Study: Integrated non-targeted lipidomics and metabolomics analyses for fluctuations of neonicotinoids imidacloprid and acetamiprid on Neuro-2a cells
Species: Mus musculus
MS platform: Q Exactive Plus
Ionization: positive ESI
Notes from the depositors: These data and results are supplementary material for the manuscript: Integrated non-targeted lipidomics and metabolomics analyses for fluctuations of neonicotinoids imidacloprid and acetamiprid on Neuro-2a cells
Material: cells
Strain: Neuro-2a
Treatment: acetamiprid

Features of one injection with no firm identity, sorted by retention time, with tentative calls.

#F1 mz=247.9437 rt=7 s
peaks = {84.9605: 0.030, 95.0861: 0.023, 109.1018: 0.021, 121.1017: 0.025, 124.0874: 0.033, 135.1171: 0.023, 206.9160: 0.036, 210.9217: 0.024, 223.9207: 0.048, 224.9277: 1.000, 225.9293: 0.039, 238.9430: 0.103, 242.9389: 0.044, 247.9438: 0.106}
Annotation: Reads as inorganic or metal-containing ion. (p = 0.80)

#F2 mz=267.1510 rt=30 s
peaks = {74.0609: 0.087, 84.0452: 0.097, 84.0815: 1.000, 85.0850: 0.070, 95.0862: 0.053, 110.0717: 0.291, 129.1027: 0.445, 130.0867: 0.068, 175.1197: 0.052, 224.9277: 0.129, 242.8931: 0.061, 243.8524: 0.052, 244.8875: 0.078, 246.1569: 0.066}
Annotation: Low-mass fragments fit 129.1027 C6H13N2O+, 95.0862 C7H11+, 84.0815 C5H10N+, 84.0452 C4H6NO+, 74.0609 C3H8NO+. Often a marker: 84.0815 (lysine or pipecolate immonium); isomers are possible. No confident formula. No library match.

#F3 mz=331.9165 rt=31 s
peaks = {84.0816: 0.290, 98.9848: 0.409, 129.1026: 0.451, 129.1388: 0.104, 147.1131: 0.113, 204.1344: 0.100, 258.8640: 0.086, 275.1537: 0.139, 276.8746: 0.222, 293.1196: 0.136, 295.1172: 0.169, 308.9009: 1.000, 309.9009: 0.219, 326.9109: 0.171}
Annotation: Low-mass fragments fit 129.1388 C7H17N2+, 129.1026 C6H13N2O+, 84.0816 C5H10N+. Often a marker: 84.0816 (lysine or pipecolate immonium); isomers are possible. No confident formula. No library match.

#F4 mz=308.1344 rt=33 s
peaks = {74.0609: (0.256, "C3H8NO+"), 86.0608: (0.528, "C4H8NO+"), 98.0607: (0.158, "C5H8NO+"), 110.0606: (0.153, "C6H8NO+"), 140.0710: (0.098, "C7H10NO2+"), 158.0815: (0.185, "C7H12NO3+"), 176.0922: (0.841, "C7H14NO4+"), 187.0542: 0.106, 221.1249: 0.178, 246.1203: 0.240, 259.1229: 0.086, 261.1391: 0.303, 263.1469: 1.000, 264.1495: 0.099}
Annotation: Ion formula probably C12H22NO8+. The call may need more than this one scan. (p = 0.71)

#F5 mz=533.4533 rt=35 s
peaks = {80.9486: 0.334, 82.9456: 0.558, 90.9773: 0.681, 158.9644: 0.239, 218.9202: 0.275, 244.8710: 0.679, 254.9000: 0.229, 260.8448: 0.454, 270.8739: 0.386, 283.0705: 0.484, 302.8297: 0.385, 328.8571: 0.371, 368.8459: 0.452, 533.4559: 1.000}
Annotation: Ion formula probably C32H62NaO4+. Another ion of the same compound would help confirm this. Much of the strong signal is not assigned to this ion.

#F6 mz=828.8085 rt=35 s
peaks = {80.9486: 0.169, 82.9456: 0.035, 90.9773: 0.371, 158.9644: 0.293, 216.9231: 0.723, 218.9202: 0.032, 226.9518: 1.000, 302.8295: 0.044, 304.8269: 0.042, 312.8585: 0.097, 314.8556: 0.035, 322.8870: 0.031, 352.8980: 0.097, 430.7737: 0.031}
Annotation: Likely salt cluster ion: C11H11O22ClNa13+. (p = 0.81)

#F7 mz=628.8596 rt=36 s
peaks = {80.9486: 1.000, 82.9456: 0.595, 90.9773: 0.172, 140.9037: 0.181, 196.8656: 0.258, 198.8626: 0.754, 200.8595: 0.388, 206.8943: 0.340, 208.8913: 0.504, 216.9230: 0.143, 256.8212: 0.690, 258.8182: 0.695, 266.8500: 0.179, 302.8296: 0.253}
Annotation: Reads as inorganic or metal-containing ion. (p = 0.80)

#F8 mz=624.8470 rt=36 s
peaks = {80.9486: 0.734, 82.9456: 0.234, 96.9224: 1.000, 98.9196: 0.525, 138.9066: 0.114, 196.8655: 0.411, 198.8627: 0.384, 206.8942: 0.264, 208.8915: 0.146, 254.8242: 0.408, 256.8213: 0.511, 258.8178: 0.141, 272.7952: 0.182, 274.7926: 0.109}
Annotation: Reads as inorganic or metal-containing ion. (p = 0.80)

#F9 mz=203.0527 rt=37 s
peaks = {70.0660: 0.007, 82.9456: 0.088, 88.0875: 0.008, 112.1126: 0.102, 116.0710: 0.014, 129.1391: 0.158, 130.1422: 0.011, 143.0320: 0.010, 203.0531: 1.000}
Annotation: No confident formula. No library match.

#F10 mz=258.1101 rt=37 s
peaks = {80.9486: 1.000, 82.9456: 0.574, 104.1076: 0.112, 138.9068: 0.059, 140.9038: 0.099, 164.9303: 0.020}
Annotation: Ion formula probably C8H21NO6P+. Another ion of the same compound would help confirm this. Much of the strong signal is not assigned to this ion.

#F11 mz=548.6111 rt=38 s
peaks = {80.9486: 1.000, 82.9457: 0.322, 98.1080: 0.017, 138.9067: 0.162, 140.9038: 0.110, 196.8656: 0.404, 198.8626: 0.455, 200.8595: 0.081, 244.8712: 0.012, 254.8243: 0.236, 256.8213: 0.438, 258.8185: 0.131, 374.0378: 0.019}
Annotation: Reads as inorganic or metal-containing ion. (p = 0.80)

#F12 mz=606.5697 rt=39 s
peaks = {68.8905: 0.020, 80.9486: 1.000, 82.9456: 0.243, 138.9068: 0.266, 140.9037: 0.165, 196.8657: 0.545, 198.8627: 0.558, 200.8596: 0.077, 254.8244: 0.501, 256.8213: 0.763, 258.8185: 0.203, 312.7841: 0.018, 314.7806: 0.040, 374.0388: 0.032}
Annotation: Reads as inorganic or metal-containing ion. (p = 0.80)

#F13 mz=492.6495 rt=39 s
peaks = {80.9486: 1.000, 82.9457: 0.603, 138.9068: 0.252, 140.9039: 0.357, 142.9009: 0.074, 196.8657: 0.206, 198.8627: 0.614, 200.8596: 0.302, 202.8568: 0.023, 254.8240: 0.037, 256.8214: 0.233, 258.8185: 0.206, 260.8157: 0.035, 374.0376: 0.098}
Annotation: Reads as inorganic or metal-containing ion. (p = 0.80)

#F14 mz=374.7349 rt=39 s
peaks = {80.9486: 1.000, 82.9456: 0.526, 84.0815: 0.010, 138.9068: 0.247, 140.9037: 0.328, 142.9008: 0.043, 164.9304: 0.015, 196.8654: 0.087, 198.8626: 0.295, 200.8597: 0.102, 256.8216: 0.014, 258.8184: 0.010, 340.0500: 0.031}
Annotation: Reads as inorganic or metal-containing ion. (p = 0.80)

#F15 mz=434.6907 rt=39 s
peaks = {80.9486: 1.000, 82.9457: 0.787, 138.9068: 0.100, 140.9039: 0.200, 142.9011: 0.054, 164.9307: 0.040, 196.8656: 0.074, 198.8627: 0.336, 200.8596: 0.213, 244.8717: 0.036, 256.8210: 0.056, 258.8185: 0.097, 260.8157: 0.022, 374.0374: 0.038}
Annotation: Reads as inorganic or metal-containing ion. (p = 0.80)

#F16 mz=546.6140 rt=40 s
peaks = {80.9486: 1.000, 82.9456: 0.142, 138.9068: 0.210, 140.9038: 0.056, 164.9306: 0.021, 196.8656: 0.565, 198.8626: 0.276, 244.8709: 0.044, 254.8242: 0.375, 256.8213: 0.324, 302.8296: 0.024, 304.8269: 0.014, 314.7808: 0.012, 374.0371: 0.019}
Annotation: Reads as inorganic or metal-containing ion. (p = 0.80)

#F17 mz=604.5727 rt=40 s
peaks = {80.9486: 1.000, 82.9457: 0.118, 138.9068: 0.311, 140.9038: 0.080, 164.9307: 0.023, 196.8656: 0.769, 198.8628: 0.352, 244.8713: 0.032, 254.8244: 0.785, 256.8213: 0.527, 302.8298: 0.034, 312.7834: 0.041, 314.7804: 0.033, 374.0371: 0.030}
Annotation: Reads as inorganic or metal-containing ion. (p = 0.80)

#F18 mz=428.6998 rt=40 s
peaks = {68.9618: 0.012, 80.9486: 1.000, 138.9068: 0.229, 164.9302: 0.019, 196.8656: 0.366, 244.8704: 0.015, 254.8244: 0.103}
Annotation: Reads as inorganic or metal-containing ion. (p = 0.80)

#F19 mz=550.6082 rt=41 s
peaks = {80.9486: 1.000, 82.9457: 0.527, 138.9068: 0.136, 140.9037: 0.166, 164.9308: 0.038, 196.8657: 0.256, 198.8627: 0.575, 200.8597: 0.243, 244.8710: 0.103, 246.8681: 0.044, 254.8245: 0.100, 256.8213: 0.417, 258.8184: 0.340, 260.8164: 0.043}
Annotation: Reads as inorganic or metal-containing ion. (p = 0.80)

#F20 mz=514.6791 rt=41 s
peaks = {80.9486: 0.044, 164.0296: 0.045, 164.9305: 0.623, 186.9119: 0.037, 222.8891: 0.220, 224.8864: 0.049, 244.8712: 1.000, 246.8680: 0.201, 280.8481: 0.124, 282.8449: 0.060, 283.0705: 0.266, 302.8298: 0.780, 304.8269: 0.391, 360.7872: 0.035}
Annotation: Reads as inorganic or metal-containing ion. (p = 0.80)

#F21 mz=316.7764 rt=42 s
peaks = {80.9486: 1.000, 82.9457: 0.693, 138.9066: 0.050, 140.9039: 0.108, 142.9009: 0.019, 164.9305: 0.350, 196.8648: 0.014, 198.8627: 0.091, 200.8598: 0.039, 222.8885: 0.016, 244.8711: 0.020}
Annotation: Reads as inorganic or metal-containing ion. (p = 0.80)

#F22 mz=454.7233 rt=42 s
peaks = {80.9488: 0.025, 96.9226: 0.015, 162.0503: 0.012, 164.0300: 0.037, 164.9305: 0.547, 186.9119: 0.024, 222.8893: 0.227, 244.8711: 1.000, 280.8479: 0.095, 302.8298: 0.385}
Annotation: Reads as inorganic or metal-containing ion. (p = 0.80)

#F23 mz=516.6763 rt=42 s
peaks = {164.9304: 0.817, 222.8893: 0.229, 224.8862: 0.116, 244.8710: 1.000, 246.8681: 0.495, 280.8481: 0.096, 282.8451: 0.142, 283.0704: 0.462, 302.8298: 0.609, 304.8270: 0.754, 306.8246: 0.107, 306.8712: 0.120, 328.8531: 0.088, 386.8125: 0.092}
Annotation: Reads as inorganic or metal-containing ion. (p = 0.80)

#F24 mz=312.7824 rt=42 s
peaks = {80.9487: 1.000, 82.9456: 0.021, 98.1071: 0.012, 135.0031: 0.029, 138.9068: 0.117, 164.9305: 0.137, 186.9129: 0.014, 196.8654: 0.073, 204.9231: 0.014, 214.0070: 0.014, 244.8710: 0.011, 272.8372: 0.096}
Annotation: Reads as inorganic or metal-containing ion. (p = 0.80)

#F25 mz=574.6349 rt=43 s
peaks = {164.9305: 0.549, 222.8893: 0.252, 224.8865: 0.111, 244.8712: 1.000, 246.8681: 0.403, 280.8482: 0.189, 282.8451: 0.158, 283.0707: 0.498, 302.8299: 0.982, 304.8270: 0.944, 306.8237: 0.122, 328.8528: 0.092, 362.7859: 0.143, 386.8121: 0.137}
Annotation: Reads as inorganic or metal-containing ion. (p = 0.80)

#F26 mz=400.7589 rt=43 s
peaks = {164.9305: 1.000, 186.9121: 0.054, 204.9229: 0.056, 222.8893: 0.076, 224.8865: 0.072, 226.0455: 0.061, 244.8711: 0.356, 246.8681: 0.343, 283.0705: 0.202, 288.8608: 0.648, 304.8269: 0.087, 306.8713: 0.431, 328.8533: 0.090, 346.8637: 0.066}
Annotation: Reads as inorganic or metal-containing ion. (p = 0.80)

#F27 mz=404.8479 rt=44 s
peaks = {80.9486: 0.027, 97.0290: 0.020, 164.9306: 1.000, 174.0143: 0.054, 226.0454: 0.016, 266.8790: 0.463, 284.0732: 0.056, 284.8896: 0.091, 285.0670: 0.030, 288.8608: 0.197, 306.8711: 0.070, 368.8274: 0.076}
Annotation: Reads as inorganic or metal-containing ion. (p = 0.80)

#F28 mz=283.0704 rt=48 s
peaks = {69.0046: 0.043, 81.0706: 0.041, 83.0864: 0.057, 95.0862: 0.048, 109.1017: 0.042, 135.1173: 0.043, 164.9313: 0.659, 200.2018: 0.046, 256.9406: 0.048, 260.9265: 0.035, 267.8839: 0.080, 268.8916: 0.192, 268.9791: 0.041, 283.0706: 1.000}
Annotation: Reads as inorganic or metal-containing ion. A better scan would help confirm this. (p = 0.78)

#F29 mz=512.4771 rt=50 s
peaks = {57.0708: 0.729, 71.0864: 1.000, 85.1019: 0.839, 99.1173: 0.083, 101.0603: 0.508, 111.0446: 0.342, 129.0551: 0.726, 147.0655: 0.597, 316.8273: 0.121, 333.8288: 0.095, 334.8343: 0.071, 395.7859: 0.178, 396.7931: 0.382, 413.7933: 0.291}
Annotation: The ion is C32H63O4+. The selected precursor is its M+1 isotope peak. (p = 0.94)
